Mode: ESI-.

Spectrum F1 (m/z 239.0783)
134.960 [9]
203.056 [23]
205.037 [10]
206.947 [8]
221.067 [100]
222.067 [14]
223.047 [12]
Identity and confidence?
Losses from the precursor: H2O to 221.067, 2 H2O to 203.056. Candidate ion formulas, none certain: C9H19O3S2- 0.51; C9H11N4O4- 0.14. If right, neutral C9H20O3S2, [M-H]-. Under C9H19O3S2-: assigned ions: 223.047 C8H15O3S2-, 221.067 C9H17O2S2-, 205.037 C8H13O2S2-, 203.056 C9H15OS2-. tR 4.3 min.

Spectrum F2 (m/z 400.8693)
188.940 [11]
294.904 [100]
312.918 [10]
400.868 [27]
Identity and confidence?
Reads as inorganic or metal-containing ion. tR 0.5 min.

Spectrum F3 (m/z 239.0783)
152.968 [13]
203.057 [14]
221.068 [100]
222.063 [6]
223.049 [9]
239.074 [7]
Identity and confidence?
Losses from the precursor: H2O to 221.068, 2 H2O to 203.057. Candidate ion formulas, none certain: C9H11N4O4- 0.18; C9H19O3S2- 0.12. tR 4.3 min.

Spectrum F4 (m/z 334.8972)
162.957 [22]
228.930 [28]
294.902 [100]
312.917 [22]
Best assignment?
Reads as inorganic or metal-containing ion. This scan alone may not settle the call. tR 0.5 min.

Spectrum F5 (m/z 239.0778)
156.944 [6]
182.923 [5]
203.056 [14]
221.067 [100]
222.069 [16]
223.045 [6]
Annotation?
Losses from the precursor: H2O to 221.067, 2 H2O to 203.056. tR 4.3 min.

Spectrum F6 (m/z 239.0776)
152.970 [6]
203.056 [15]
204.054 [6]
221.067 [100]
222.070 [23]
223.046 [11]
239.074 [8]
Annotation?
Losses from the precursor: H2O to 221.067, 2 H2O to 203.056. tR 4.3 min.

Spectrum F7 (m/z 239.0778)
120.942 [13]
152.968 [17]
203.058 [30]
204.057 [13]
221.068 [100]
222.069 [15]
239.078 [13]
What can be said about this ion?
Losses from the precursor: H2O to 221.068. Candidate ion formulas, none certain: C9H11N4O4- 0.14. tR 4.2 min.

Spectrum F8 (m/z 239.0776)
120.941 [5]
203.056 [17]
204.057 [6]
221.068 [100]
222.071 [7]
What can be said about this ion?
Losses from the precursor: H2O to 221.068, 2 H2O to 203.056. tR 4.2 min.

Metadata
Mass spectrometer: Bruker timsTOF
Run type: blank
Sample: year: no; material: Gametophyte of algae; temp: no; sample source: Wash; season: no
Data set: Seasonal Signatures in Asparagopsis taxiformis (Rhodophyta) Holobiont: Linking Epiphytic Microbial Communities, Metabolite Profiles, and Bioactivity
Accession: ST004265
